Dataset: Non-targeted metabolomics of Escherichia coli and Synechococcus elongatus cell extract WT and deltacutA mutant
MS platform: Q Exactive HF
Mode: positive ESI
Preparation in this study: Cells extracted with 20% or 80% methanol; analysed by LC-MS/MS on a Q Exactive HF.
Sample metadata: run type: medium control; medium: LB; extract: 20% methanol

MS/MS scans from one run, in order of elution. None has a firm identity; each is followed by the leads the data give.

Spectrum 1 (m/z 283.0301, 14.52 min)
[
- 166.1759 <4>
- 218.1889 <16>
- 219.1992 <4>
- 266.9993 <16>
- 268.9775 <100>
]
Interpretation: Likely inorganic or metal-containing ion. This scan alone may not settle the call.

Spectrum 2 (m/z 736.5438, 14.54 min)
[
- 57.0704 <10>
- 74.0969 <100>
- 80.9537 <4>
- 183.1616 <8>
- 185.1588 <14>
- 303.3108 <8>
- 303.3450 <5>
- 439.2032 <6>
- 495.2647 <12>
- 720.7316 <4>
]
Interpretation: Small ions: 74.0969 C4H12N+, 57.0704 C4H9+.

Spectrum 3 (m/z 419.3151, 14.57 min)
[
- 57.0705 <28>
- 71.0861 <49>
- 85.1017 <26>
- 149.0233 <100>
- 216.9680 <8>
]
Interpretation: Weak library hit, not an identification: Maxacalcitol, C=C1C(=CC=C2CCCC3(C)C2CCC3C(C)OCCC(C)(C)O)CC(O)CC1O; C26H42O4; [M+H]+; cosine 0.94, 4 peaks. Tentative formulas, best first: C26H43O4+ 0.85. The first would be C26H42O4 as [M+H]+. Assuming C26H43O4+: peaks explained: 149.0233 C8H5O3+, 85.1017 C6H13+, 71.0861 C5H11+, 57.0705 C4H9+.

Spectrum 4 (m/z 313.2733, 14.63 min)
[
- 55.0549 <10> "C4H7+"
- 57.0342 <34> "C3H5O+"
- 57.0705 <100> "C4H9+"
- 67.0549 <15> "C5H7+"
- 69.0705 <19> "C5H9+"
- 71.0861 <80> "C5H11+"
- 81.0704 <25> "C6H9+"
- 83.0860 <25> "C6H11+"
- 85.1017 <48> "C6H13+"
- 95.0859 <42> "C7H11+"
- 97.1016 <13> "C7H13+"
- 109.1015 <17> "C8H13+"
- 257.2474 <10> "C16H33O2+ loss of C3H4O"
- 313.2733 <60> "C19H37O3+ (precursor)"
]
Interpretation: Probably MG 16:0, C19H38O4, as [M+H-H2O]+.

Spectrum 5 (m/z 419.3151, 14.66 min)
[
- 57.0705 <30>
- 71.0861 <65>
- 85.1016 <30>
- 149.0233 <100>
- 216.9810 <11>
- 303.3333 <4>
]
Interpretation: Small ions: 149.0233 C8H5O3+, 85.1016 C6H13+, 71.0861 C5H11+.

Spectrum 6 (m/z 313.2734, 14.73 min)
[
- 55.0550 <11> "C4H7+"
- 57.0342 <37> "C3H5O+"
- 57.0706 <100> "C4H9+"
- 67.0548 <18> "C5H7+"
- 69.0705 <21> "C5H9+"
- 71.0861 <71> "C5H11+"
- 81.0704 <27> "C6H9+"
- 83.0861 <24> "C6H11+"
- 85.1017 <49> "C6H13+"
- 95.0859 <36> "C7H11+"
- 97.1015 <13> "C7H13+"
- 109.1017 <18> "C8H13+"
- 257.2478 <8> "C16H33O2+ loss of C3H4O"
- 313.2736 <53> "C19H37O3+ (precursor)"
]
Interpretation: Probably MG 16:0, C19H38O4, as [M+H-H2O]+.

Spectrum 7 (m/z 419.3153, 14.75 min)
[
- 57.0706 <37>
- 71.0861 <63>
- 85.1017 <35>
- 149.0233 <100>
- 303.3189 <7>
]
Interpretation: Small ions: 149.0233 C8H5O3+, 85.1017 C6H13+, 71.0861 C5H11+.

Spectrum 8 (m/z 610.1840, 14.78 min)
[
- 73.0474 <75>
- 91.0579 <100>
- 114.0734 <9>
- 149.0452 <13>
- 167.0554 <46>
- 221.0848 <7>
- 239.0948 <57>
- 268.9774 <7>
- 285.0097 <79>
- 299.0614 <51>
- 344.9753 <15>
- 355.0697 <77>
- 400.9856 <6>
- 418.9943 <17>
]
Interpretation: Likely siloxane background ion.
